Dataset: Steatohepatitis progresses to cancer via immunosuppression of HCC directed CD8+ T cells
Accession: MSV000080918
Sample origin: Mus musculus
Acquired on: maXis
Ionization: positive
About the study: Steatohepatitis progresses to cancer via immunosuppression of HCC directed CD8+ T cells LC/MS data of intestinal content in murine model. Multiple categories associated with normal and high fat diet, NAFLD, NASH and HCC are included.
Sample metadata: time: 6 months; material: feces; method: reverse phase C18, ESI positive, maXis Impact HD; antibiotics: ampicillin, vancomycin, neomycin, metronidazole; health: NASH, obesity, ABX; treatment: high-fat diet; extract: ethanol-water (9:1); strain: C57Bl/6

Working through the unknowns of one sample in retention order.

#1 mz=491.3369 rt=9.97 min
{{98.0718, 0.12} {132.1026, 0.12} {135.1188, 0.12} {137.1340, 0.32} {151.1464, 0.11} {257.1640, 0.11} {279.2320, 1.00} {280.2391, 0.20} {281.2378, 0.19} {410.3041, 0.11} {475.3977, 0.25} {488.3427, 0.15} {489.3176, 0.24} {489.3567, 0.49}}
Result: Ion formula probably C29H47O6+.

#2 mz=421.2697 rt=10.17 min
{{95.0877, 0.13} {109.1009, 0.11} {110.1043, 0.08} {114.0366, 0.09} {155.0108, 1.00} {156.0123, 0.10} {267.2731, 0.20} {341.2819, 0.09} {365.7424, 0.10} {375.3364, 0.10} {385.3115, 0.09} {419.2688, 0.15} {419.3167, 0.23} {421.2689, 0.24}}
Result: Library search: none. No formula scored well. Fragments with one fitting formula: 109.1009 C8H13+.

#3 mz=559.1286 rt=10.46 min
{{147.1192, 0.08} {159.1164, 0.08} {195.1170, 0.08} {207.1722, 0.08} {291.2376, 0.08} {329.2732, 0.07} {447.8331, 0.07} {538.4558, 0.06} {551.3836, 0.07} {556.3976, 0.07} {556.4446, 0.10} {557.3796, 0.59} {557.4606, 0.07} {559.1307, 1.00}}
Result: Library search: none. No formula scored well. Fragments with one fitting formula: 159.1164 C12H15+.

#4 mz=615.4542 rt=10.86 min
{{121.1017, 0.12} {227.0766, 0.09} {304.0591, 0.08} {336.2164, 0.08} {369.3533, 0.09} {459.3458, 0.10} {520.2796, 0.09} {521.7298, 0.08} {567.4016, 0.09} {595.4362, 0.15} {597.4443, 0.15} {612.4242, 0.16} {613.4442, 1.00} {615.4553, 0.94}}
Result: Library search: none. No formula scored well. Losses from the precursor: H2O to 597.4443. Fragments with one fitting formula: 121.1017 C9H13+.

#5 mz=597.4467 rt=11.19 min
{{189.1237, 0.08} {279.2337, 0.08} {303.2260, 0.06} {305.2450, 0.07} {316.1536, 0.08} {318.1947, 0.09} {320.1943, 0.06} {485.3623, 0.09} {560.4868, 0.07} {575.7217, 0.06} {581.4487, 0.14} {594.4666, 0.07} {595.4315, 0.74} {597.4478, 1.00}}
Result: Ion formula probably C36H62NaO5+. Another ion of the same compound would help confirm this.

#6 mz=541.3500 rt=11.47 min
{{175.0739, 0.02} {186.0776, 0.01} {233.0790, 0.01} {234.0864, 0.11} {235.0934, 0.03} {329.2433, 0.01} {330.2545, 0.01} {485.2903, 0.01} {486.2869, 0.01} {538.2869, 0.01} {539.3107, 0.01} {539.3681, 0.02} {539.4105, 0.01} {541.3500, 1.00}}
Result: Ion formula probably C31H50NaO6+.

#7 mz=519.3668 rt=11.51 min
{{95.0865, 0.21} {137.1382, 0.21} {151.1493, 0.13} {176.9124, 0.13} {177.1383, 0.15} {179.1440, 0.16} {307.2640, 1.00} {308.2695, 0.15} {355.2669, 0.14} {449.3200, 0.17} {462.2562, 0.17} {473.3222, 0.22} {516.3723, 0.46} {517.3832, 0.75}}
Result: Ion formula probably C31H51O6+. This scan alone may not settle the call. Much of the strong signal is not assigned to this ion.

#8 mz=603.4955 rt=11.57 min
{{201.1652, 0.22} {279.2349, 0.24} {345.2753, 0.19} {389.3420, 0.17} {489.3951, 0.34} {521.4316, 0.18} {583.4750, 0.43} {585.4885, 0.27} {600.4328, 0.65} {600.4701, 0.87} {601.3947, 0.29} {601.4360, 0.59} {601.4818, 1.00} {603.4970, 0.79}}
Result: Ion formula probably C38H67O5+. This scan alone may not settle the call.

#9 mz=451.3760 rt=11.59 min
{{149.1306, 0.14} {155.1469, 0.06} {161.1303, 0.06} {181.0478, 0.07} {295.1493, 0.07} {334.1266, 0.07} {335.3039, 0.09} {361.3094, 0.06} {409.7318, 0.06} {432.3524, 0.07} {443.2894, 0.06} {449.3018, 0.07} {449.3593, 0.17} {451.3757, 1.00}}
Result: Ion formula probably C26H52NaO4+.

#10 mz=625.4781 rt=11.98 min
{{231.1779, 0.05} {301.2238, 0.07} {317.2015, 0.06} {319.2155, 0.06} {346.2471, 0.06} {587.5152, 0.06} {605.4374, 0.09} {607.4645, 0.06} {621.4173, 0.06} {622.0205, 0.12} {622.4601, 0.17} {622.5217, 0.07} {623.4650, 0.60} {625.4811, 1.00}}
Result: Ion formula probably C38H66NaO5+. Another ion of the same compound would help confirm this.

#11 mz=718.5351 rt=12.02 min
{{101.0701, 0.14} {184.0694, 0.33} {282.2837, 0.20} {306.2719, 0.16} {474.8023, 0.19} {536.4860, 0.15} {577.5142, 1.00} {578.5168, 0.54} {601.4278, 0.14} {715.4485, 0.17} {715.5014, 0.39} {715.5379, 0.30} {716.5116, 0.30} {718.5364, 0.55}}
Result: Composition C39H77NO8P+; not identified further. This scan alone may not settle the call.

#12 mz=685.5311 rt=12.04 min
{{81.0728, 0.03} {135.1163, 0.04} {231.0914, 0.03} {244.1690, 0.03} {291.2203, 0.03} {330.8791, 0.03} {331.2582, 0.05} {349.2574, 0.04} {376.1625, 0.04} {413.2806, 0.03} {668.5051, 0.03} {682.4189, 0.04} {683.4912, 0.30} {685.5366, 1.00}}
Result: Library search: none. No formula scored well. Fragments with one fitting formula: 135.1163 C10H15+.

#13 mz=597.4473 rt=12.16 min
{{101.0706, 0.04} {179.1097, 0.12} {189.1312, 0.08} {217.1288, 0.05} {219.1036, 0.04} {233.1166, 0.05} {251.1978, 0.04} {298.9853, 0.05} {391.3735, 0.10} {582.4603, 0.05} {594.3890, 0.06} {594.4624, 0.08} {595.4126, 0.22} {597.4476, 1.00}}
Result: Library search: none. No formula scored well. Fragments with one fitting formula: 101.0706 C4H9N2O+.

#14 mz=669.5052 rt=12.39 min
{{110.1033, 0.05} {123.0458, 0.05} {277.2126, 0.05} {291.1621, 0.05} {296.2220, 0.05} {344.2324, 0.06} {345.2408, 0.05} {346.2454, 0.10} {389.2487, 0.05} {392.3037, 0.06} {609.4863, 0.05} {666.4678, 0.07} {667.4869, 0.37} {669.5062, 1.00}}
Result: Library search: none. No formula scored well.

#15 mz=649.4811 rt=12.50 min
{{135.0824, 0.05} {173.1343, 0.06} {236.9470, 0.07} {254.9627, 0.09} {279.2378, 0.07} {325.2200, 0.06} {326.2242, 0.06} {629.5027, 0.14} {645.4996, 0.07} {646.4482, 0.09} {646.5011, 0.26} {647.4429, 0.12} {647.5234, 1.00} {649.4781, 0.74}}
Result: Ion formula probably C40H66NaO5+. Another ion of the same compound would help confirm this. Much of the strong signal is not assigned to this ion.

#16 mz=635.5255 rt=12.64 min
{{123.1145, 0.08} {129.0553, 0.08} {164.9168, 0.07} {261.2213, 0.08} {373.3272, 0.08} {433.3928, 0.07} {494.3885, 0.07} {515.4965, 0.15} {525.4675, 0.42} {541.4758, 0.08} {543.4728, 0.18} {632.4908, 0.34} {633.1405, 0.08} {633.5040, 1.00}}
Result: Ion formula probably C39H71O6+.

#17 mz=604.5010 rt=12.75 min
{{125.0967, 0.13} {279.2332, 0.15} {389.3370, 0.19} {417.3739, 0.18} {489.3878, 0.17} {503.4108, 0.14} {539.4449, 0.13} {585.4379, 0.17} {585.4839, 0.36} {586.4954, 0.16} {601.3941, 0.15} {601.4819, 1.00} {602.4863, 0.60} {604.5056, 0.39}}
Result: Ion formula probably C38H67O5+. The selected precursor is its M+1 isotope peak.

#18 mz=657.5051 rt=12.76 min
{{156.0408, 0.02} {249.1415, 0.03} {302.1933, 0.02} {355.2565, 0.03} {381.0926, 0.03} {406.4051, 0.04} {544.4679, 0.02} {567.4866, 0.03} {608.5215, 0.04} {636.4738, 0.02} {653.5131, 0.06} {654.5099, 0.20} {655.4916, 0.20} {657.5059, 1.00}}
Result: Ion formula probably C39H70NaO6+. Another ion of the same compound would help confirm this.

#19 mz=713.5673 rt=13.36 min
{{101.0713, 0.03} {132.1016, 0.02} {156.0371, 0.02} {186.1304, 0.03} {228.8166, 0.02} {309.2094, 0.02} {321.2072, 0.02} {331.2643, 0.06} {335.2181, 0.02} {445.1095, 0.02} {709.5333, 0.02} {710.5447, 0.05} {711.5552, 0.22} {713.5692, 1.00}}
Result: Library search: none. No formula scored well. Fragments with one fitting formula: 132.1016 C6H14NO2+, 101.0713 C4H9N2O+.

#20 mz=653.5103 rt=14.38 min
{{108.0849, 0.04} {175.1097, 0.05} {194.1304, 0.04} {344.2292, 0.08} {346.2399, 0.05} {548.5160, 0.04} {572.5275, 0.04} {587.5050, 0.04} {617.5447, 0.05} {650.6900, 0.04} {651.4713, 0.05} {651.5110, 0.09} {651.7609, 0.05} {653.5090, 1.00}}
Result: Ion formula probably C40H70NaO5+. Another ion of the same compound would help confirm this.

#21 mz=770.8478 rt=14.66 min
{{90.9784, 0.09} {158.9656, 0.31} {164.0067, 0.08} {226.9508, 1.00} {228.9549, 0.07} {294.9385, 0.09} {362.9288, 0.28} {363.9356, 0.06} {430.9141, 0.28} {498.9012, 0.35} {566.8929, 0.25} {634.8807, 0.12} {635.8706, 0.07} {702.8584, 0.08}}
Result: Probably not a sample metabolite as such: salt cluster ion, C11H7O18F6Na10+. This scan alone may not settle the call.

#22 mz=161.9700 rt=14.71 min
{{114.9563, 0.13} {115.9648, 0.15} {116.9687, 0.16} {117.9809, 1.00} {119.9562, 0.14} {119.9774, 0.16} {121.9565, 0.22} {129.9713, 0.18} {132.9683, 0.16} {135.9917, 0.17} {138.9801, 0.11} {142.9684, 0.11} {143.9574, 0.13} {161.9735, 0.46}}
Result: Likely inorganic or metal-containing ion.
